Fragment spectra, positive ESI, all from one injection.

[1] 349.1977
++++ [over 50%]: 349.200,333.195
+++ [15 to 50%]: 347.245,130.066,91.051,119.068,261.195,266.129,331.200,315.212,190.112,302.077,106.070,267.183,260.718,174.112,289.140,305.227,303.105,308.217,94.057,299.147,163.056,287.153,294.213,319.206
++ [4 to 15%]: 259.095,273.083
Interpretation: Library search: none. No formula scored well. Small ions: 174.112 C8H16NO3+. RT = 20.2 min

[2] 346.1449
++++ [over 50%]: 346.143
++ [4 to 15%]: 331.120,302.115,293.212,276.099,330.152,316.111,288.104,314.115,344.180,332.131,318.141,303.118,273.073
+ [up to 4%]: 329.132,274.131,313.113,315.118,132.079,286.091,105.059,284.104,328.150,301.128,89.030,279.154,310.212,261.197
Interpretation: Likely formula C22H19NO3 ([M+H]+, ion C22H20NO3+). RT = 20.4 min

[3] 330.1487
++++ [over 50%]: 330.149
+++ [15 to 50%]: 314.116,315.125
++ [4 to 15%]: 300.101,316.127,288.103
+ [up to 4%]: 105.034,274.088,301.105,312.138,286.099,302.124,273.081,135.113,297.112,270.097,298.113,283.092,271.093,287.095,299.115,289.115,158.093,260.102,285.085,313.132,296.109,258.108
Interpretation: Likely formula C22H19NO2 ([M+H]+, ion C22H20NO2+). RT = 20.3 min.
Peak assignments: m/z 105.034 C7H5O+; m/z 300.101 C20H14NO2+ (loss of C2H6); m/z 312.138 C22H18NO+ (loss of H2O); m/z 314.116 C21H16NO2+ (loss of CH4); m/z 315.125 C21H17NO2+•; m/z 330.149 C22H20NO2+ precursor

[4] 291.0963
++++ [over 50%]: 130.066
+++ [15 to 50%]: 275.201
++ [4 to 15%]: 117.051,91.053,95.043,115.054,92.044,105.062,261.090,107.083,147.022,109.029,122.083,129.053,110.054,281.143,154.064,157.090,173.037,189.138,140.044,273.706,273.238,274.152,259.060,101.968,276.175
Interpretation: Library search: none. No formula scored well. Small ions: 140.044 C5H6N3O2+, 115.054 C9H7+. RT = 20.5 min

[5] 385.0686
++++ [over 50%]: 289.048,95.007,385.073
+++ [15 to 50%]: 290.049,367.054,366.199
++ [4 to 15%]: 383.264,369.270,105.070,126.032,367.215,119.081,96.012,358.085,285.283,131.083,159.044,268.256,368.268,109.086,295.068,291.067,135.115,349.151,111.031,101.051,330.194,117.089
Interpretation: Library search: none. No formula scored well. Mass differences fit H2O to 367.054. Small ions: 119.081 C4H11N2O2+, 105.070 C8H9+. RT = 20.3 min

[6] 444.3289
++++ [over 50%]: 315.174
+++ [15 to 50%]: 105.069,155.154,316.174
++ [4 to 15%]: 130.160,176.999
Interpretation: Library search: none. No formula scored well. Small ions: 155.154 C9H19N2+, 105.069 C8H9+. RT = 19.7 min

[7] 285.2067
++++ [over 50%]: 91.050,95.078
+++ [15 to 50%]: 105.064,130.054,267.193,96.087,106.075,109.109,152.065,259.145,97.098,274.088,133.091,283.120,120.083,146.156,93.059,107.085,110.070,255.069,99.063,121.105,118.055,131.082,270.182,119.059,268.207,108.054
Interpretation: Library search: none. No formula scored well. Mass differences fit H2O to 267.193. Small ions: 110.070 C5H8N3+, 107.085 C8H11+. RT = 20.2 min

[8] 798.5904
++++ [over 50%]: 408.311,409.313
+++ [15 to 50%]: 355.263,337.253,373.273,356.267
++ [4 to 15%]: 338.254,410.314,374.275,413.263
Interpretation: Best ion formula, uncertain: C48H80NO8+. Another ion of the same compound would help confirm this. RT = 20.6 min.
Peak assignments: m/z 337.253 C24H33O+; m/z 355.263 C24H35O2+; m/z 373.273 C24H37O3+; m/z 408.311 C24H42NO4+; m/z 409.313 C21H45O7+

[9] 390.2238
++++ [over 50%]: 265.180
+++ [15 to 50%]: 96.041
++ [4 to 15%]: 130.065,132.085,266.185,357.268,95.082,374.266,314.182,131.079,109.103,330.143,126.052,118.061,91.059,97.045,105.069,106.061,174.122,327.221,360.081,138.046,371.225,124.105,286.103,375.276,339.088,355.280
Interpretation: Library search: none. No formula scored well. Small ions: 174.122 C7H16N3O2+, 130.065 C9H8N+, 105.069 C8H9+. RT = 20.8 min

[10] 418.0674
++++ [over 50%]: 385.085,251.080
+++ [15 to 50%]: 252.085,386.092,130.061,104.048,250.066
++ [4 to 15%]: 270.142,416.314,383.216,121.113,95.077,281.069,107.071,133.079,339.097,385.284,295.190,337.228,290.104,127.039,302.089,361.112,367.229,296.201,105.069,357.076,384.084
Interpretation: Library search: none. No formula scored well. Small ions: 127.039 C6H7O3+, 107.071 C4H11O3+, 105.069 C8H9+. RT = 20.1 min

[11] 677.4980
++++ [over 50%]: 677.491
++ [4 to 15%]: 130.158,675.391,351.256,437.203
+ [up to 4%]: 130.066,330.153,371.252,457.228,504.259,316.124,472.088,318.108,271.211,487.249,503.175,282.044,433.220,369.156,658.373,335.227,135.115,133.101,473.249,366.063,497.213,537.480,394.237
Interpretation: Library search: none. No formula scored well. Small ions: 133.101 C10H13+, 130.158 C8H20N+. RT = 19.4 min

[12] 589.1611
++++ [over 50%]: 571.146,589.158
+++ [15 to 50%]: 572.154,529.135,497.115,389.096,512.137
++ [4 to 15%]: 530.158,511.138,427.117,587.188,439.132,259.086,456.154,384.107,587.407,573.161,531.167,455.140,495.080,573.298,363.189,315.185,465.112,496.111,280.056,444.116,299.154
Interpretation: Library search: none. No formula scored well. Mass differences fit H2O to 571.146, C2H4O2 to 529.135. RT = 20.8 min

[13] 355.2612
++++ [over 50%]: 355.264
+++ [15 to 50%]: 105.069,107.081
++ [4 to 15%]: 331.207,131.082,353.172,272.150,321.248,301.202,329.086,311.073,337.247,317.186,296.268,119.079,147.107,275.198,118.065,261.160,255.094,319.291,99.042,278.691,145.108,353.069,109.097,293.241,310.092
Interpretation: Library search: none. No formula scored well. Mass differences fit H2O to 337.247. Small ions: 118.065 C8H8N+, 107.081 C3H11N2O2+, 105.069 C8H9+. RT = 19.5 min

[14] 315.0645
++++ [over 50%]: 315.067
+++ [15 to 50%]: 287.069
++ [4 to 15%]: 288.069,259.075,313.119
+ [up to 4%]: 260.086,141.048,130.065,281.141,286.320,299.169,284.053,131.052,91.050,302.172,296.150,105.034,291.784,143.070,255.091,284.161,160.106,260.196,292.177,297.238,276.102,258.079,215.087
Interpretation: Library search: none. No formula scored well. Small ions: 143.070 C7H11O3+, 130.065 C9H8N+. RT = 20.2 min

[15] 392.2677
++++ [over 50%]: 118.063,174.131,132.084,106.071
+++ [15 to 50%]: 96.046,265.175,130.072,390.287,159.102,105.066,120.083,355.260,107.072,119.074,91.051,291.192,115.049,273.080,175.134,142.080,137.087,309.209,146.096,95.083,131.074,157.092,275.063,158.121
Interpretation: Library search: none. No formula scored well. Small ions: 146.096 C10H12N+, 115.049 C4H7N2O2+. RT = 20.8 min

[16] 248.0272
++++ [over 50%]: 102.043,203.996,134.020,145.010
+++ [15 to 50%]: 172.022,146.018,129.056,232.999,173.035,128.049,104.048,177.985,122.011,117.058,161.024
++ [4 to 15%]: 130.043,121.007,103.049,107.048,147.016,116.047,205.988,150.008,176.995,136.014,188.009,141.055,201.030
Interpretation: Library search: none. No formula scored well. RT = 19.3 min

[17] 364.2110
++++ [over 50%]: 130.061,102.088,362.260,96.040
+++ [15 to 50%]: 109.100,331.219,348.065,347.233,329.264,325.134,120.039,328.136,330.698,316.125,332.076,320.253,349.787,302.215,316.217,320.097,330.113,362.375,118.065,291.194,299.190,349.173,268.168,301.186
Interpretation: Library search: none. No formula scored well. Small ions: 118.065 C8H8N+, 109.100 C8H13+. RT = 20.0 min

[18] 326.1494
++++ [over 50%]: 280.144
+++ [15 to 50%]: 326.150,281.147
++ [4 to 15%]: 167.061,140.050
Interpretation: Likely formula C18H19N3O3 ([M+H]+, ion C18H20N3O3+). This scan alone may not settle the call. RT = 19.9 min.
Ranked candidates for C18H19N3O3 [M+H]+: CCC(C)C(NC(=O)c1cc2c(cn1)[nH]c1ccccc12)C(=O)O 0.08; CCC(C)C(NC(=O)c1nccc2c1[nH]c1ccccc12)C(=O)O (in silico) 0.07; CC(C)CC(NC(=O)c1cc2c(cn1)[nH]c1ccccc12)C(=O)O 0.03; not listed 0.82
Peak assignments: m/z 140.050 C10H6N+; m/z 280.144 C17H18N3O+ (loss of CH2O2); m/z 326.150 C18H20N3O3+ precursor

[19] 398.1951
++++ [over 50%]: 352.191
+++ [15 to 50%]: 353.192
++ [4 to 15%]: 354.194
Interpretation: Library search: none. Formula candidates: C23H28NO5+ (43% of fragment height). RT = 19.6 min

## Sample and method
Species: Bacteria (unidentified marine isolate)
Acquired on: micrOTOF-Q II
Setting: cnidarian-associated
Extract: ethyl acetate
Medium: A1 liquid medium
Material: bacterial culture extract
Method: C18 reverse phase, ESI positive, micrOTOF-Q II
Insecticidal activity class: C
Dataset: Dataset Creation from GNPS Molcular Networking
Keywords: Marine, Bacteria
